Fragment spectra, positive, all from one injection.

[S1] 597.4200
pico 228.2035 intens. 17.4, pico 227.2001 intens. 100.0 <C14H27O2+>, pico 133.0858 intens. 6.6, pico 89.0601 intens. 11.5 <C4H9O2+>
Result: Likely CCCCCCCCCCCC(=O)OCCOCCOCCOCCOCCOCCOCCOCCOCCO or a close isomer (C30H60O11, [M+H]+). Class: Fatty Acyls. Eluted at 5.4 min.
Ranked candidates for C30H60O11 [M+H]+: CCCCCCCCCCCC(=O)OCCOCCOCCOCCOCCOCCOCCOCCOCCO 0.70; other 0.30

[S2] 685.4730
pico 228.2035 intens. 17.3, pico 227.2002 intens. 100.0 <C14H27O2+>, pico 177.1120 intens. 2.1, pico 133.0859 intens. 9.8, pico 89.0601 intens. 16.3 <C4H9O2+>
Result: Likely CCCCCCCCCCCC(=O)OCCOCCOCCOCCOCCOCCOCCOCCOCCOCCOCCO or a close isomer (C34H68O13, [M+H]+). Class: Fatty Acyls. Eluted at 5.4 min.
Ranked candidates for C34H68O13 [M+H]+: CCCCCCCCCCCC(=O)OCCOCCOCCOCCOCCOCCOCCOCCOCCOCCOCCO 0.74; other 0.26

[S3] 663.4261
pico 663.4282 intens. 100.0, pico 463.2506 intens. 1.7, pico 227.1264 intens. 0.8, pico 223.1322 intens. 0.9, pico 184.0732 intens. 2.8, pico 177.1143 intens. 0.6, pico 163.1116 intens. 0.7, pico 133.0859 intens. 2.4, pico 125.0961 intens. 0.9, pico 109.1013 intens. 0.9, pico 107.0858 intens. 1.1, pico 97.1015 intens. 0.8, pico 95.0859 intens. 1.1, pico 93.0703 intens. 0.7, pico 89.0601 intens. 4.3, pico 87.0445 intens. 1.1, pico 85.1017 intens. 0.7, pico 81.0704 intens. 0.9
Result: Small ions: 109.1013 C8H13+, 107.0858 C8H11+, 97.1015 C7H13+, 95.0859 C7H11+, 93.0703 C7H9+, 89.0601 C4H9O2+, 87.0445 C4H7O2+, 85.1017 C6H13+, 81.0704 C6H9+. Commonly read as 89.0601 (polyethylene glycol unit), though other structures fit. No confident formula. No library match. Eluted at 5.4 min.

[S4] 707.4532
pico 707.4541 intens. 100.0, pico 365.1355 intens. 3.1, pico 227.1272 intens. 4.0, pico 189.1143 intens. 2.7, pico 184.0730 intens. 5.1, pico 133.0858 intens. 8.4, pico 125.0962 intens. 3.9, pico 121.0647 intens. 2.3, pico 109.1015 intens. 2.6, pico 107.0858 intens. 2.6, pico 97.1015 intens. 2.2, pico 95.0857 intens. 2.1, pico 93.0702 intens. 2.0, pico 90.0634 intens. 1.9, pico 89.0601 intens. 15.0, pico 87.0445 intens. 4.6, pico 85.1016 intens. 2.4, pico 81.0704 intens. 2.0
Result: Small ions: 125.0962 C8H13O+, 109.1015 C8H13+, 107.0858 C8H11+, 97.1015 C7H13+, 95.0857 C7H11+, 93.0702 C7H9+, 89.0601 C4H9O2+, 87.0445 C4H7O2+, 85.1016 C6H13+, 81.0704 C6H9+. Commonly read as 89.0601 (polyethylene glycol unit), though other structures fit. No confident formula. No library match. Eluted at 5.4 min.

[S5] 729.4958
pico 228.2036 intens. 16.3, pico 227.2002 intens. 100.0 <C14H27O2+>, pico 227.1275 intens. 5.0 <C12H19O4+>, pico 189.1119 intens. 3.0, pico 177.1120 intens. 3.1, pico 133.0859 intens. 13.1, pico 125.0961 intens. 3.9, pico 109.1014 intens. 2.6, pico 107.0857 intens. 2.0, pico 97.1016 intens. 3.0, pico 95.0859 intens. 3.0, pico 89.0602 intens. 22.1 <C4H9O2+>, pico 87.0445 intens. 5.9 <C4H7O2+>, pico 85.1017 intens. 2.4, pico 83.0860 intens. 2.5, pico 81.0704 intens. 2.4
Result: Likely CCCCCCCCCCCC(=O)OCCOCCOCCOCCOCCOCCOCCOCCOCCOCCOCCOCCO or a close isomer (C36H72O14, [M+H]+). Class: Fatty Acyls. Eluted at 5.4 min.
Ranked candidates for C36H72O14 [M+H]+: CCCCCCCCCCCC(=O)OCCOCCOCCOCCOCCOCCOCCOCCOCCOCCOCCOCCO 0.73; other 0.27

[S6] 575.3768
pico 575.3762 intens. 100.0 <C28H56NaO10+ (precursor)>, pico 541.3356 intens. 1.8, pico 415.2309 intens. 1.7 <C19H36NaO8+>, pico 397.2215 intens. 2.1, pico 375.1977 intens. 1.4 <C16H32NaO8+>, pico 371.2422 intens. 3.2 <C18H36NaO6+>, pico 227.1273 intens. 5.4 <C12H19O4+>, pico 189.1118 intens. 3.7 <C9H17O4+>, pico 177.1120 intens. 1.8 <C8H17O4+>, pico 171.1015 intens. 0.9 <C9H15O3+>, pico 133.0858 intens. 6.0, pico 127.1118 intens. 0.8 <C8H15O+>, pico 125.0961 intens. 3.5 <C8H13O+>, pico 109.1013 intens. 1.1 <C8H13+>, pico 97.1015 intens. 2.8 <C7H13+>, pico 89.0601 intens. 12.1 <C4H9O2+>, pico 85.1016 intens. 1.9 <C6H13+>, pico 83.0860 intens. 1.0 <C6H11+>
Result: C28H56NaO10+; most likely C28H56O10 as [M+Na]+. No structure assigned. Class: Glycerolipids. Another ion of the same compound would help confirm this. Eluted at 5.4 min.

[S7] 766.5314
pico 766.5345 intens. 5.0 <C39H76NO13+ (precursor)>, pico 292.2344 intens. 6.0, pico 291.2312 intens. 25.7 <C19H31O2+>, pico 248.2086 intens. 4.4, pico 247.2052 intens. 20.8 <C17H27O+>, pico 177.1120 intens. 20.1 <C8H17O4+>, pico 175.0966 intens. 6.7 <C8H15O4+>, pico 165.0908 intens. 6.8 <C10H13O2+>, pico 163.1115 intens. 4.2 <C11H15O+>, pico 149.0959 intens. 5.9 <C10H13O+>, pico 147.0802 intens. 10.8 <C10H11O+>, pico 134.0890 intens. 4.5, pico 133.0858 intens. 68.8, pico 131.0702 intens. 10.4 <C6H11O3+>, pico 121.0649 intens. 12.3 <C8H9O+>, pico 89.0601 intens. 100.0 <C4H9O2+>, pico 87.0445 intens. 27.8 <C4H7O2+>, pico 85.1016 intens. 18.7 <C6H13+>
Result: Tentatively CCCCCCCCCc1ccc(OCCOCCOCCOCCOCCOCCOCCOCCOCCOCCOCCOCCO)cc1 or a related isomer (C39H72O13, [M+NH4]+). Eluted at 5.4 min.
Ranked candidates for C39H72O13 [M+NH4]+: CCCCCCCCCc1ccc(OCCOCCOCCOCCOCCOCCOCCOCCOCCOCCOCCOCCO)cc1 0.33; CCCCCCC(C)(C)c1ccc(OCCOCCOCCOCCOCCOCCOCCOCCOCCOCCOCCOCCO)cc1 0.04; other 0.63

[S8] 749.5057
pico 447.3454 intens. 4.8, pico 292.2346 intens. 4.5, pico 291.2313 intens. 19.6 <C19H31O2+>, pico 247.2053 intens. 17.6 <C17H27O+>, pico 177.1121 intens. 14.6 <C8H17O4+>, pico 175.0967 intens. 5.2 <C8H15O4+>, pico 165.0910 intens. 5.9 <C10H13O2+>, pico 163.1113 intens. 5.3 <C11H15O+>, pico 149.0959 intens. 6.9 <C10H13O+>, pico 147.0802 intens. 8.9 <C10H11O+>, pico 135.0805 intens. 4.5 <C9H11O+>, pico 133.0859 intens. 62.2, pico 131.0703 intens. 9.4 <C6H11O3+>, pico 121.0649 intens. 12.7 <C8H9O+>, pico 90.0633 intens. 5.0, pico 89.0602 intens. 100.0 <C4H9O2+>, pico 87.0445 intens. 31.8 <C4H7O2+>, pico 85.1017 intens. 19.3 <C6H13+>
Result: Tentatively CCCCCCCCCc1ccc(OCCOCCOCCOCCOCCOCCOCCOCCOCCOCCOCCOCCO)cc1 or a related isomer (C39H72O13, [M+H]+). Eluted at 5.4 min.
Ranked candidates for C39H72O13 [M+H]+: CCCCCCCCCc1ccc(OCCOCCOCCOCCOCCOCCOCCOCCOCCOCCOCCOCCO)cc1 0.38; other 0.62

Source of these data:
Listed for the study as a whole: Homo sapiens, environmental samples
Instrument: Orbitrap (Q-Exactive)
Study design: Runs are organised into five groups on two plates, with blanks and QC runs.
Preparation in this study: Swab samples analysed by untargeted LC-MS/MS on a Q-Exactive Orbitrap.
This injection: material: swab
Accession: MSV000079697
